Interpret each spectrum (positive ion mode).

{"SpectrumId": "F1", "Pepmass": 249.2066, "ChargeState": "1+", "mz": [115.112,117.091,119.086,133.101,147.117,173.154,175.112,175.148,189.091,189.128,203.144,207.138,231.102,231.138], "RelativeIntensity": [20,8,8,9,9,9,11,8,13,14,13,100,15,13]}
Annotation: Best ion formula, uncertain: C13H29O4+. A better scan would help confirm this. Some main peaks are unassigned, so the spectrum may be mixed. Observed at 8.3 min.

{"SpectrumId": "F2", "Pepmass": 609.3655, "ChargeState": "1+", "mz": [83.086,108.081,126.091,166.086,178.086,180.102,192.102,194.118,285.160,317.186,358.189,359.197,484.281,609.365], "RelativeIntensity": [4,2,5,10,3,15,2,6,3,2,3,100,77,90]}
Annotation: Likely formula C34H48N4O6 ([M+H]+, ion C34H49N4O6+). Observed at 7.5 min.
Ranked candidates for C34H48N4O6 [M+H]+: CCC1C(=O)NC(C(C)C2=NC(=Cc3[nH]c(CC4NC(=O)C(C)C4CC)c(C)c3CCC(=O)O)C(CCC(=O)O)=C2C)C1C 16%; CCC1=C(C)C(Cc2[nH]c(CC3N=C(CC4NC(=O)C(C)C4CC)C(C)=C3CCC(=O)O)c(CCC(=O)OC)c2C)NC1=O (in silico) 4%; none of these 80%
Annotated peaks: 126.091 C7H12NO+; 166.086 C9H12NO2+; 180.102 C10H14NO2+; 194.118 C11H16NO2+; 359.197 C20H27N2O4+; 484.281 C27H38N3O5+; 609.365 precursor

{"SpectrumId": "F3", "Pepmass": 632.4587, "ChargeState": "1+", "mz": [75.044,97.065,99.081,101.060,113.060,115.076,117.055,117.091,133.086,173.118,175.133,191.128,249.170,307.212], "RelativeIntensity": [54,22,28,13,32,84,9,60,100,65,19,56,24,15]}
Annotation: [M+NH4]+ of C30H62O12; a weak lead is CC(O)COC(C)COC(C)COC(COCC(C)OCC(C)OC(C)CO)COCC(C)OCC(C)OC(C)CO or something close to it. Observed at 7.6 min.
Annotated peaks: 75.044 C3H7O2+; 97.065 C6H9O+; 99.081 C6H11O+; 101.060 C5H9O2+; 113.060 C6H9O2+; 115.076 C6H11O2+; 117.055 C5H9O3+; 117.091 C6H13O2+; 173.118 C9H17O3+; 175.133 C9H19O3+; 191.128 C9H19O4+; 249.170 C12H25O5+; 307.212 C15H31O6+

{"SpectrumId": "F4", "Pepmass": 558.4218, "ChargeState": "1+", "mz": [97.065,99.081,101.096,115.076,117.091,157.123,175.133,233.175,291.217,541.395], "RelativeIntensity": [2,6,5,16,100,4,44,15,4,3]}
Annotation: Tentatively PPG (9), CC(O)COC(C)COC(C)COC(C)COC(C)COC(C)COC(C)COC(C)COC(C)CO (C27H56O10, [M+NH4]+). Class: Organooxygen compounds. Observed at 8.4 min.
Ranked candidates for C27H56O10 [M+NH4]+: PPG (9), CC(O)COC(C)COC(C)COC(C)COC(C)COC(C)COC(C)COC(C)COC(C)CO 67%; none of these 33%
Annotated peaks: 99.081 C6H11O+; 101.096 C6H13O+; 115.076 C6H11O2+; 117.091 C6H13O2+; 175.133 C9H19O3+; 233.175 C12H25O4+; 291.217 C15H31O5+

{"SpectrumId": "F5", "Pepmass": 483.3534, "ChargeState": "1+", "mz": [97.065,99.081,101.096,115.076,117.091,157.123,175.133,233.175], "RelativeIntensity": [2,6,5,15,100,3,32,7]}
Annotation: Tentatively PPG (8), CC(O)COC(C)COC(C)COC(C)COC(C)COC(C)COC(C)COC(C)CO (C24H50O9, [M+H]+). Class: Organooxygen compounds. Observed at 7.7 min.
Ranked candidates for C24H50O9 [M+H]+: PPG (8), CC(O)COC(C)COC(C)COC(C)COC(C)COC(C)COC(C)COC(C)CO 63%; CC(O)COC(C)COC(C)COC(C)COCC(C)OCC(C)OCC(C)OCC(C)O 6%; OCCCOCCCOCCCOCCCOCCCOCCCOCCCOCCCO 6%; none of these 25%
Annotated peaks: 99.081 C6H11O+; 101.096 C6H13O+; 115.076 C6H11O2+; 117.091 C6H13O2+; 175.133 C9H19O3+; 233.175 C12H25O4+

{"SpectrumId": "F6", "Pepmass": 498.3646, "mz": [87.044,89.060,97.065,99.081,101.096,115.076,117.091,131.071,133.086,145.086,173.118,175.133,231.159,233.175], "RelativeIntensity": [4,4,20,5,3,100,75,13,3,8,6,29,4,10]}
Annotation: Likely formula C24H48O9 ([M+NH4]+, ion C24H52NO9+). Observed at 7.9 min.
Annotated peaks: 87.044 C4H7O2+; 97.065 C6H9O+; 99.081 C6H11O+; 115.076 C6H11O2+; 117.091 C6H13O2+; 131.071 C6H11O3+; 145.086 C7H13O3+; 173.118 C9H17O3+; 175.133 C9H19O3+; 233.175 C12H25O4+

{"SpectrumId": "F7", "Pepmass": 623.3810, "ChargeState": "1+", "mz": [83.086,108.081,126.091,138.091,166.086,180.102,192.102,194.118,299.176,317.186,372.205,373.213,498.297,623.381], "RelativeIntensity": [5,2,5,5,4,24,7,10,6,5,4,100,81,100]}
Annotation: Likely formula C35H50N4O6 ([M+H]+, ion C35H51N4O6+). Class: Tetrapyrroles and derivatives. Observed at 8.6 min.
Annotated peaks: 83.086 C6H11+; 126.091 C7H12NO+; 138.091 C8H12NO+; 166.086 C9H12NO2+; 180.102 C10H14NO2+; 192.102 C11H14NO2+; 194.118 C11H16NO2+; 299.176 C18H23N2O2+; 317.186 C18H25N2O3+; 373.213 C21H29N2O4+; 498.297 C28H40N3O5+; 623.381 precursor

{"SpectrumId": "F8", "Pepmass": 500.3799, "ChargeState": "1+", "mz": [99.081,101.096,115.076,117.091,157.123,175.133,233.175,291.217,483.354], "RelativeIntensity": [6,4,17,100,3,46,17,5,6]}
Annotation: [M+NH4]+ of C24H50O9, probably PPG (8), CC(O)COC(C)COC(C)COC(C)COC(C)COC(C)COC(C)COC(C)CO. Class: Organooxygen compounds. Observed at 7.7 min.
Ranked candidates for C24H50O9 [M+NH4]+: PPG (8), CC(O)COC(C)COC(C)COC(C)COC(C)COC(C)COC(C)COC(C)CO 77%; OCCCOCCCOCCCOCCCOCCCOCCCOCCCOCCCO 5%; CC(O)COC(C)COC(C)COC(C)COCC(C)OCC(C)OCC(C)OCC(C)O 4%; none of these 14%
Annotated peaks: 99.081 C6H11O+; 101.096 C6H13O+; 115.076 C6H11O2+; 117.091 C6H13O2+; 175.133 C9H19O3+; 233.175 C12H25O4+; 483.354 C24H51O9+

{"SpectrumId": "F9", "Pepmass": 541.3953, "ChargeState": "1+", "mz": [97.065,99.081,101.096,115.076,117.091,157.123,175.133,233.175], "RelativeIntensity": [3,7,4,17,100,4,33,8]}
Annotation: Tentatively PPG (9), CC(O)COC(C)COC(C)COC(C)COC(C)COC(C)COC(C)COC(C)COC(C)CO (C27H56O10, [M+H]+). Class: Organooxygen compounds. Observed at 8.4 min.
Ranked candidates for C27H56O10 [M+H]+: PPG (9), CC(O)COC(C)COC(C)COC(C)COC(C)COC(C)COC(C)COC(C)COC(C)CO 67%; none of these 33%
Annotated peaks: 99.081 C6H11O+; 101.096 C6H13O+; 115.076 C6H11O2+; 117.091 C6H13O2+; 175.133 C9H19O3+; 233.175 C12H25O4+

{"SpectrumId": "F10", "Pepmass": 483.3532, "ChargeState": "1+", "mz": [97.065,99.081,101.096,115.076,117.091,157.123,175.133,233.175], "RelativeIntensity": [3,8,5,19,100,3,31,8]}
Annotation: Tentatively PPG (8), CC(O)COC(C)COC(C)COC(C)COC(C)COC(C)COC(C)COC(C)CO (C24H50O9, [M+H]+). Class: Organooxygen compounds. Observed at 7.8 min.
Ranked candidates for C24H50O9 [M+H]+: PPG (8), CC(O)COC(C)COC(C)COC(C)COC(C)COC(C)COC(C)COC(C)CO 63%; CC(O)COC(C)COC(C)COC(C)COCC(C)OCC(C)OCC(C)OCC(C)O 6%; OCCCOCCCOCCCOCCCOCCCOCCCOCCCOCCCO 6%; none of these 25%
Annotated peaks: 99.081 C6H11O+; 101.096 C6H13O+; 115.076 C6H11O2+; 117.091 C6H13O2+; 175.133 C9H19O3+; 233.175 C12H25O4+

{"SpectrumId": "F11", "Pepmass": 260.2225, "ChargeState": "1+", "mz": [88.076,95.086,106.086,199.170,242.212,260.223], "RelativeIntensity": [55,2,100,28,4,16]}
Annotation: [M+H]+ of C14H29NO3, probably N,N-bis(2-hydroxyethyl)decanamide, CCCCCCCCCC(=O)N(CCO)CCO. Class: Fatty Acyls. Observed at 8.3 min.
Ranked candidates for C14H29NO3 [M+H]+: N,N-bis(2-hydroxyethyl)decanamide, CCCCCCCCCC(=O)N(CCO)CCO 77%; none of these 23%
Annotated peaks: 88.076 C4H10NO+; 106.086 C4H12NO2+; 199.170 C12H23O2+; 242.212 C14H28NO2+; 260.223 precursor

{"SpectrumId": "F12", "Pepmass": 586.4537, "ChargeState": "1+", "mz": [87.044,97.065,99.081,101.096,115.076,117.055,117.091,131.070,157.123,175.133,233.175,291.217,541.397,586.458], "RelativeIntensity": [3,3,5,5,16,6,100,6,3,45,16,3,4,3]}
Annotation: Likely formula C29H60O10 ([M+NH4]+, ion C29H64NO10+). Class: Organooxygen compounds. Observed at 8.3 min.
Ranked candidates for C29H60O10 [M+NH4]+: CCOCC(C)OCC(C)OCC(C)OCC(C)OCC(C)OCC(C)OCC(C)OCC(C)OCC(C)O 35%; CCOC(C)COC(C)COC(C)COC(C)COC(C)COC(C)COC(C)COC(C)COC(C)CO 27%; none of these 38%
Annotated peaks: 99.081 C6H11O+; 101.096 C6H13O+; 115.076 C6H11O2+; 117.055 C5H9O3+; 117.091 C6H13O2+; 131.070 C6H11O3+; 175.133 C9H19O3+; 233.175 C12H25O4+; 586.458 precursor

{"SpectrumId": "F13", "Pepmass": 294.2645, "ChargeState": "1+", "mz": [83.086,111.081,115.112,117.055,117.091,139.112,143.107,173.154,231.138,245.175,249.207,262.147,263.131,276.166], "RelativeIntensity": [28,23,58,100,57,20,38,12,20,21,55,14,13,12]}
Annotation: Likely formula C15H32O4 ([M+NH4]+, ion C15H36NO4+). A better scan would help confirm this. Observed at 7.9 min.
Annotated peaks: 83.086 C6H11+; 111.081 C7H11O+; 115.112 C7H15O+; 117.055 C5H9O3+; 117.091 C6H13O2+; 139.112 C9H15O+; 143.107 C8H15O2+; 249.207 C13H29O4+

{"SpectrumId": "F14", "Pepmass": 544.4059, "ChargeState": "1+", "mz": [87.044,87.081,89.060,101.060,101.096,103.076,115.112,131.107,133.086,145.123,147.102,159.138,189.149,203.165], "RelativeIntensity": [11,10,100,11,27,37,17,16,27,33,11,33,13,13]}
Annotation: Likely formula C26H54O10 ([M+NH4]+, ion C26H58NO10+). Class: Organooxygen compounds. A better scan would help confirm this. Observed at 8.6 min.
Annotated peaks: 87.044 C4H7O2+; 87.081 C5H11O+; 89.060 C4H9O2+; 101.060 C5H9O2+; 101.096 C6H13O+; 103.076 C5H11O2+; 115.112 C7H15O+; 131.107 C7H15O2+; 145.123 C8H17O2+; 147.102 C7H15O3+; 159.138 C9H19O2+; 189.149 C10H21O3+; 203.165 C11H23O3+

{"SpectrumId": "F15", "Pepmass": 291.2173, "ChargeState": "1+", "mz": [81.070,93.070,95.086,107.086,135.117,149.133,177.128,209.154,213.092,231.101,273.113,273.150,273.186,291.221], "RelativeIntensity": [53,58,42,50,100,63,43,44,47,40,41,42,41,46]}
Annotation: Likely formula C15H30O5 ([M+H]+, ion C15H31O5+). A better scan would help confirm this. Observed at 7.4 min.
Annotated peaks: 81.070 C6H9+; 93.070 C7H9+; 95.086 C7H11+; 107.086 C8H11+; 135.117 C10H15+; 149.133 C11H17+; 177.128 C12H17O+; 209.154 C13H21O2+

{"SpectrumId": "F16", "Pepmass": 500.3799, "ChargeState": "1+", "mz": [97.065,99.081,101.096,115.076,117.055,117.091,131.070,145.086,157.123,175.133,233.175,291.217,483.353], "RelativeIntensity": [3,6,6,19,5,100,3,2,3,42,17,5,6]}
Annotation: [M+NH4]+ of C24H50O9, probably PPG (8), CC(O)COC(C)COC(C)COC(C)COC(C)COC(C)COC(C)COC(C)CO. Class: Organooxygen compounds. Observed at 7.8 min.
Ranked candidates for C24H50O9 [M+NH4]+: PPG (8), CC(O)COC(C)COC(C)COC(C)COC(C)COC(C)COC(C)COC(C)CO 77%; OCCCOCCCOCCCOCCCOCCCOCCCOCCCOCCCO 5%; CC(O)COC(C)COC(C)COC(C)COCC(C)OCC(C)OCC(C)OCC(C)O 4%; none of these 14%
Annotated peaks: 99.081 C6H11O+; 101.096 C6H13O+; 115.076 C6H11O2+; 117.055 C5H9O3+; 117.091 C6H13O2+; 175.133 C9H19O3+; 233.175 C12H25O4+; 483.353 C24H51O9+

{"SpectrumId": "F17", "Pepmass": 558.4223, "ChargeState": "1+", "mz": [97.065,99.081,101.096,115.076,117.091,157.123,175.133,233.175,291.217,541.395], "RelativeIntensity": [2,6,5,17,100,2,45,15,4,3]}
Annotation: Tentatively PPG (9), CC(O)COC(C)COC(C)COC(C)COC(C)COC(C)COC(C)COC(C)COC(C)CO (C27H56O10, [M+NH4]+). Class: Organooxygen compounds. Observed at 8.3 min.
Ranked candidates for C27H56O10 [M+NH4]+: PPG (9), CC(O)COC(C)COC(C)COC(C)COC(C)COC(C)COC(C)COC(C)COC(C)CO 67%; none of these 33%
Annotated peaks: 99.081 C6H11O+; 101.096 C6H13O+; 115.076 C6H11O2+; 117.091 C6H13O2+; 175.133 C9H19O3+; 233.175 C12H25O4+

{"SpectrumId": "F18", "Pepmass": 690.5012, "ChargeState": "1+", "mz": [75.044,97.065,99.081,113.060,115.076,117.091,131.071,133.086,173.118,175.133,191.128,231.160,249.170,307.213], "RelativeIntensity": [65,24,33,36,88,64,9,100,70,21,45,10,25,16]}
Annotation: Likely formula C33H68O13 ([M+NH4]+, ion C33H72NO13+). Observed at 8.1 min.
Annotated peaks: 75.044 C3H7O2+; 97.065 C6H9O+; 99.081 C6H11O+; 113.060 C6H9O2+; 115.076 C6H11O2+; 117.091 C6H13O2+; 131.071 C6H11O3+; 173.118 C9H17O3+; 175.133 C9H19O3+; 191.128 C9H19O4+; 231.160 C12H23O4+; 249.170 C12H25O5+; 307.213 C15H31O6+

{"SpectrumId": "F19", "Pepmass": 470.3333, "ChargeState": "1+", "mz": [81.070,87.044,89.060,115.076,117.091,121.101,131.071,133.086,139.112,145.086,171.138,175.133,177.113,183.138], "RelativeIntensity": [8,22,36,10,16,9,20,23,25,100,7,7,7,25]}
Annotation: Likely formula C22H44O9 ([M+NH4]+, ion C22H48NO9+). Class: Fatty Acyls. A better scan would help confirm this. Observed at 8.3 min.
Annotated peaks: 81.070 C6H9+; 87.044 C4H7O2+; 89.060 C4H9O2+; 115.076 C6H11O2+; 117.091 C6H13O2+; 121.101 C9H13+; 131.071 C6H11O3+; 139.112 C9H15O+; 145.086 C7H13O3+; 171.138 C10H19O2+; 175.133 C9H19O3+; 177.113 C8H17O4+; 183.138 C11H19O2+

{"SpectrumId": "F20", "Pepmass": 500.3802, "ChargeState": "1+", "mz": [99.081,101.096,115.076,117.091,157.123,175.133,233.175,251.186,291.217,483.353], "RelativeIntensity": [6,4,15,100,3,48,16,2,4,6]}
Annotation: [M+NH4]+ of C24H50O9, probably PPG (8), CC(O)COC(C)COC(C)COC(C)COC(C)COC(C)COC(C)COC(C)CO. Class: Organooxygen compounds. Observed at 7.6 min.
Ranked candidates for C24H50O9 [M+NH4]+: PPG (8), CC(O)COC(C)COC(C)COC(C)COC(C)COC(C)COC(C)COC(C)CO 77%; OCCCOCCCOCCCOCCCOCCCOCCCOCCCOCCCO 5%; CC(O)COC(C)COC(C)COC(C)COCC(C)OCC(C)OCC(C)OCC(C)O 4%; none of these 14%
Annotated peaks: 99.081 C6H11O+; 101.096 C6H13O+; 115.076 C6H11O2+; 117.091 C6H13O2+; 175.133 C9H19O3+; 233.175 C12H25O4+; 483.353 C24H51O9+

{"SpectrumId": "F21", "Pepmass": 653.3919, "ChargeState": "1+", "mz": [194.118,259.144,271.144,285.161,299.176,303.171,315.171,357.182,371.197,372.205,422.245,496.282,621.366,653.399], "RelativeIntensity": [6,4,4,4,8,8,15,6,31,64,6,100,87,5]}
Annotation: Likely formula C36H52N4O7 ([M+H]+, ion C36H53N4O7+). Observed at 8.4 min.
Annotated peaks: 194.118 C11H16NO2+; 259.144 C15H19N2O2+; 299.176 C18H23N2O2+; 303.171 C17H23N2O3+; 315.171 C18H23N2O3+; 357.182 C20H25N2O4+; 371.197 C21H27N2O4+; 372.205 C21H28N2O4+•; 422.245 C25H32N3O3+; 496.282 C28H38N3O5+; 621.366 C35H49N4O6+; 653.399 precursor

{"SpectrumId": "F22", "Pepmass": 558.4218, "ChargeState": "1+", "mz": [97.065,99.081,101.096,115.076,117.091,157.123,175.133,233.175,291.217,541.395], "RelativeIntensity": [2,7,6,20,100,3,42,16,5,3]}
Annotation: Tentatively PPG (9), CC(O)COC(C)COC(C)COC(C)COC(C)COC(C)COC(C)COC(C)COC(C)CO (C27H56O10, [M+NH4]+). Class: Organooxygen compounds. Observed at 8.5 min.
Ranked candidates for C27H56O10 [M+NH4]+: PPG (9), CC(O)COC(C)COC(C)COC(C)COC(C)COC(C)COC(C)COC(C)COC(C)CO 67%; none of these 33%
Annotated peaks: 99.081 C6H11O+; 101.096 C6H13O+; 115.076 C6H11O2+; 117.091 C6H13O2+; 175.133 C9H19O3+; 233.175 C12H25O4+; 291.217 C15H31O5+

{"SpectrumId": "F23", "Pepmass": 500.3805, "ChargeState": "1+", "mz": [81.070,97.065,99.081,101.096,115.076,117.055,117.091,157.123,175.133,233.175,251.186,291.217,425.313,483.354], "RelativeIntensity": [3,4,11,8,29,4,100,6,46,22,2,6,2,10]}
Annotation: [M+NH4]+ of C24H50O9, probably PPG (8), CC(O)COC(C)COC(C)COC(C)COC(C)COC(C)COC(C)COC(C)CO. Class: Organooxygen compounds. Observed at 7.9 min.
Ranked candidates for C24H50O9 [M+NH4]+: PPG (8), CC(O)COC(C)COC(C)COC(C)COC(C)COC(C)COC(C)COC(C)CO 76%; OCCCOCCCOCCCOCCCOCCCOCCCOCCCOCCCO 5%; CC(O)COC(C)COC(C)COC(C)COCC(C)OCC(C)OCC(C)OCC(C)O 4%; none of these 15%
Annotated peaks: 97.065 C6H9O+; 99.081 C6H11O+; 101.096 C6H13O+; 115.076 C6H11O2+; 117.055 C5H9O3+; 117.091 C6H13O2+; 157.123 C9H17O2+; 175.133 C9H19O3+; 233.175 C12H25O4+; 483.354 C24H51O9+

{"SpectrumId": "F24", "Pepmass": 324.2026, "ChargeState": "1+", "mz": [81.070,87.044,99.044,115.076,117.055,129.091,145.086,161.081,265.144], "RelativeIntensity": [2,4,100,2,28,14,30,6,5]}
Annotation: Likely formula C14H26O7 ([M+NH4]+, ion C14H30NO7+). Observed at 7.4 min.
Annotated peaks: 87.044 C4H7O2+; 99.044 C5H7O2+; 117.055 C5H9O3+; 129.091 C7H13O2+; 145.086 C7H13O3+; 161.081 C7H13O4+

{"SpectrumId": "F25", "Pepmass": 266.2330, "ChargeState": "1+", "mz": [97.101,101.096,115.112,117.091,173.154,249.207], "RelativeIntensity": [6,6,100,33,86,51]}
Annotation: [M+NH4]+ of C13H28O4, probably Tri(propylene glycol) butyl ether, CCCCOCC(C)OCC(C)OCC(C)O. Class: Organooxygen compounds. Observed at 8.0 min.
Ranked candidates for C13H28O4 [M+NH4]+: Tri(propylene glycol) butyl ether, CCCCOCC(C)OCC(C)OCC(C)O 71%; 3-[3-(3-butoxypropoxy)propoxy]propan-1-ol, CCCCOCCCOCCCOCCCO 8%; none of these 21%
Annotated peaks: 97.101 C7H13+; 101.096 C6H13O+; 115.112 C7H15O+; 117.091 C6H13O2+; 173.154 C10H21O2+; 249.207 C13H29O4+

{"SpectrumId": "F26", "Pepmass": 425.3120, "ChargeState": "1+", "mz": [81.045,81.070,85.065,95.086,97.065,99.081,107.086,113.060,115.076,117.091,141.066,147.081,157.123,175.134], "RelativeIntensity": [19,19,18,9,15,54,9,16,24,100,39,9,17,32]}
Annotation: [M+H]+ of C21H44O8; probably PPG (7), CC(O)COC(C)COC(C)COC(C)COC(C)COC(C)COC(C)CO or a near isomer. Class: Organooxygen compounds. Observed at 7.4 min.
Ranked candidates for C21H44O8 [M+H]+: PPG (7), CC(O)COC(C)COC(C)COC(C)COC(C)COC(C)COC(C)CO 29%; CC(O)COCC(C)OCC(C)OCC(C)OCC(C)OCC(C)OCC(C)O 5%; OCCCOCCCOCCCOCCCOCCCOCCCOCCCO 4%; none of these 62%
Annotated peaks: 81.070 C6H9+; 85.065 C5H9O+; 95.086 C7H11+; 97.065 C6H9O+; 99.081 C6H11O+; 107.086 C8H11+; 113.060 C6H9O2+; 115.076 C6H11O2+; 117.091 C6H13O2+; 147.081 C10H11O+; 157.123 C9H17O2+; 175.134 C9H19O3+

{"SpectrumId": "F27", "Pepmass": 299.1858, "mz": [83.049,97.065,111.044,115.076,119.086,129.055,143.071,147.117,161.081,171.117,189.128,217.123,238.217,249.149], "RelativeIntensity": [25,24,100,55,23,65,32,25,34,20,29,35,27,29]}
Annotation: Best ion formula, uncertain: C16H27O5+. Observed at 8.3 min.
Annotated peaks: 83.049 C5H7O+; 97.065 C6H9O+; 111.044 C6H7O2+; 115.076 C6H11O2+; 119.086 C9H11+; 129.055 C6H9O3+; 143.071 C7H11O3+; 147.117 C11H15+; 161.081 C7H13O4+; 171.117 C13H15+; 189.128 C13H17O+; 217.123 C14H17O2+; 249.149 C15H21O3+

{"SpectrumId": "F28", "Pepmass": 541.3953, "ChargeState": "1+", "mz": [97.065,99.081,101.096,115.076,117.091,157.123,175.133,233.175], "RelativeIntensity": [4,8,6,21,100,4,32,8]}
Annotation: Tentatively PPG (9), CC(O)COC(C)COC(C)COC(C)COC(C)COC(C)COC(C)COC(C)COC(C)CO (C27H56O10, [M+H]+). Class: Organooxygen compounds. Observed at 8.5 min.
Ranked candidates for C27H56O10 [M+H]+: PPG (9), CC(O)COC(C)COC(C)COC(C)COC(C)COC(C)COC(C)COC(C)COC(C)CO 67%; none of these 33%
Annotated peaks: 99.081 C6H11O+; 101.096 C6H13O+; 115.076 C6H11O2+; 117.091 C6H13O2+; 175.133 C9H19O3+; 233.175 C12H25O4+

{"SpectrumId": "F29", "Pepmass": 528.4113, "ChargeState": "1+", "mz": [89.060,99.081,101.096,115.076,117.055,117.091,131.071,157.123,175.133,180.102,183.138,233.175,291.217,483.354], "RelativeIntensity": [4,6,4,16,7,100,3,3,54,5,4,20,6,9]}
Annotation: Likely formula C26H54O9 ([M+NH4]+, ion C26H58NO9+). Class: Organooxygen compounds. Observed at 7.6 min.
Ranked candidates for C26H54O9 [M+NH4]+: CCOCC(C)OCC(C)OCC(C)OCC(C)OCC(C)OCC(C)OCC(C)OCC(C)O 24%; CCOC(C)COC(C)COC(C)COC(C)COC(C)COC(C)COC(C)COC(C)CO 15%; none of these 61%
Annotated peaks: 99.081 C6H11O+; 101.096 C6H13O+; 115.076 C6H11O2+; 117.055 C5H9O3+; 117.091 C6H13O2+; 175.133 C9H19O3+; 180.102 C10H14NO2+; 233.175 C12H25O4+; 483.354 C24H51O9+

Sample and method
Source given for the study: environmental samples
MS platform: Q Exactive
Sample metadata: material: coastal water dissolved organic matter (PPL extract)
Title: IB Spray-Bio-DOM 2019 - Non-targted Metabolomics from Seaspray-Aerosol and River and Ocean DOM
